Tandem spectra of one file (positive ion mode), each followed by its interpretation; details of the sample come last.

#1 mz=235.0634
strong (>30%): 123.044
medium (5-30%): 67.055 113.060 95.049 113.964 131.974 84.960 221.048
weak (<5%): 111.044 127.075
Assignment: Tentative composition C9H15O5S+. Confidence 0.59. It comes off at 125 s.
Peaks: 67.055 C5H7+; 95.049 C6H7O+; 113.060 C6H9O2+; 123.044 C7H7O2+; 221.048 C8H13O5S+

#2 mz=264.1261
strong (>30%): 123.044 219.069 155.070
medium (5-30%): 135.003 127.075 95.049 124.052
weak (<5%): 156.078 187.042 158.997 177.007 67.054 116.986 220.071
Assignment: Mass differences fit C2H7N to 219.069. Candidate ion formulas, none certain: C11H22NO4S+ (score 0.71, explains 71%). Assuming C11H22NO4S+: fragment formulas: 219.069 C9H15O4S+, 155.070 C8H11O3+, 127.075 C7H11O2+, 123.044 C7H7O2+, 95.049 C6H7O+. It comes off at 84 s.

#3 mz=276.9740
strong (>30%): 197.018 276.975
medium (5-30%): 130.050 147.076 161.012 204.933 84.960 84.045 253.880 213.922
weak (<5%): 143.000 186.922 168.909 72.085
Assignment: Mass differences fit SO3 to 197.018. It comes off at 43 s.

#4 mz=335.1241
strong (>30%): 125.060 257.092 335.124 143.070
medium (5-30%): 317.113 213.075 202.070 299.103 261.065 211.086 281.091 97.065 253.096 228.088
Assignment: Ion C16H19N2O6+, likely [M+H]+ of C16H18N2O6; structure open. This scan alone may not settle the call. Confidence 0.87. It comes off at 34 s.
Peaks: 97.065 C6H9O+; 125.060 C7H9O2+; 143.070 C7H11O3+; 211.086 C13H11N2O+; 213.075 C10H13O5+; 253.096 C15H13N2O2+; 257.092 C14H13N2O3+; 281.091 C16H13N2O3+; 299.103 C16H15N2O4+; 317.113 C16H17N2O5+; 335.124 precursor

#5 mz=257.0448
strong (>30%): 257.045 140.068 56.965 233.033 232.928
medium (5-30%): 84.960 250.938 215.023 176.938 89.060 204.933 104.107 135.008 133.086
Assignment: Likely inorganic or metal-containing ion. Confidence 0.80. It comes off at 124 s.

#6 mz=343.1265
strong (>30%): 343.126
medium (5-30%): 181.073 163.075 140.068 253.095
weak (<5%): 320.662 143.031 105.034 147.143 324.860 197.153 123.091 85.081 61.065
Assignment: Tentative composition C16H20N2NaO5+. This scan alone may not settle the call. Confidence 0.82. It comes off at 50 s.
Peaks: 61.065 C3H9O+; 105.034 C7H5O+; 140.068 C5H11NNaO2+; 143.031 C4H8NaO4+; 163.075 C10H11O2+; 181.073 C10H10N2Na+; 253.095 C13H14N2NaO2+; 343.126 precursor

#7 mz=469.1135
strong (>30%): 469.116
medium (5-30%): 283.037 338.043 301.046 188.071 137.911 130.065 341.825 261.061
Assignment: Low-mass fragments fit 130.065 C9H8N+. Possible markers: 130.065 (indole methylene). Candidate ion formulas, none certain: C25H17N4O6+ (score 0.08, explains 78%). It comes off at 53 s.

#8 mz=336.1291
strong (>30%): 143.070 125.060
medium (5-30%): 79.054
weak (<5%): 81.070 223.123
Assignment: Tentative composition C13H22NO9+. Confidence 0.80. It comes off at 94 s.
Peaks: 79.054 C6H7+; 81.070 C6H9+; 125.060 C7H9O2+; 143.070 C7H11O3+

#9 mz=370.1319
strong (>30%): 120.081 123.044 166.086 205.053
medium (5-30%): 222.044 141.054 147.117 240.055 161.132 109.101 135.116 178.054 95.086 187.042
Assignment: Tentative composition C17H24NO6S+. Confidence 0.85. It comes off at 31 s.
Peaks: 95.086 C7H11+; 109.101 C8H13+; 120.081 C8H10N+; 123.044 C7H7O2+; 135.116 C10H15+; 141.054 C7H9O3+; 147.117 C11H15+; 161.132 C12H17+; 166.086 C9H12NO2+; 178.054 C6H12NO3S+; 187.042 C8H11O3S+; 205.053 C8H13O4S+; 222.044 C7H12NO5S+; 240.055 C7H14NO6S+

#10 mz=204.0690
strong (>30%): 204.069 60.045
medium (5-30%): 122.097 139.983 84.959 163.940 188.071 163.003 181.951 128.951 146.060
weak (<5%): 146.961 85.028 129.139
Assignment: Low-mass fragments fit 122.097 C8H12N+, 85.028 C4H5O2+, 60.045 C2H6NO+. Candidate ion formulas, none certain: C8H14NO3S+ (score 0.14, explains 38%). It comes off at 113 s.

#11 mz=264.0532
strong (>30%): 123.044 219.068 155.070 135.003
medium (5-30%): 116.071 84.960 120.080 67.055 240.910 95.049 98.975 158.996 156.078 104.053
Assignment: Low-mass fragments fit 155.070 C8H11O3+, 123.044 C7H7O2+, 120.080 C8H10N+, 116.071 C5H10NO2+, 95.049 C6H7O+, 67.055 C5H7+. It comes off at 111 s.

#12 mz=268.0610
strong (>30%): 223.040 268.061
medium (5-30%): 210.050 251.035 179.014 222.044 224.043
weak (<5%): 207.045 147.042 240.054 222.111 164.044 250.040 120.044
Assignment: Ion C10H15NNaO4S+, likely [M+Na]+ of C10H15NO4S; structure open. Likely class: Carboxylic acids and derivatives. Another ion of the same compound would help confirm this. Confidence 0.84. It comes off at 30 s.
Peaks: 147.042 C7H8NaO2+; 179.014 C7H8NaO2S+; 207.045 C9H12NaO2S+; 223.040 C9H12NaO3S+; 251.035 C10H12NaO4S+; 268.061 precursor

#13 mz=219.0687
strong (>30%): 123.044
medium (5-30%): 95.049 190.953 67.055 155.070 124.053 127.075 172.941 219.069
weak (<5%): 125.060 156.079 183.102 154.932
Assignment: Candidate ion formulas, none certain: C9H15O4S+ (score 0.73, explains 69%). The first would be C9H14O4S as [M+H]+. Assuming C9H15O4S+: fragment formulas: 155.070 C8H11O3+, 127.075 C7H11O2+, 125.060 C7H9O2+, 123.044 C7H7O2+, 95.049 C6H7O+, 67.055 C5H7+. It comes off at 83 s.

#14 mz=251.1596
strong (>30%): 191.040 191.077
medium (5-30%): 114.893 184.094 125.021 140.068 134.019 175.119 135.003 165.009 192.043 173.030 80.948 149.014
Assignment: Composition C10H23N2O5+; not identified further. This scan alone may not settle the call. Much of the strong signal is not assigned to this ion. It comes off at 14 s.

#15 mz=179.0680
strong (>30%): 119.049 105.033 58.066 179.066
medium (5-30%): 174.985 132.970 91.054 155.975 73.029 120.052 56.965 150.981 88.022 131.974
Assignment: Tentative composition C8H12NaO3+. Another ion of the same compound would help confirm this. Confidence 0.77. It comes off at 105 s.
Peaks: 73.029 C3H5O2+; 91.054 C7H7+; 105.033 C7H5O+; 119.049 C8H7O+
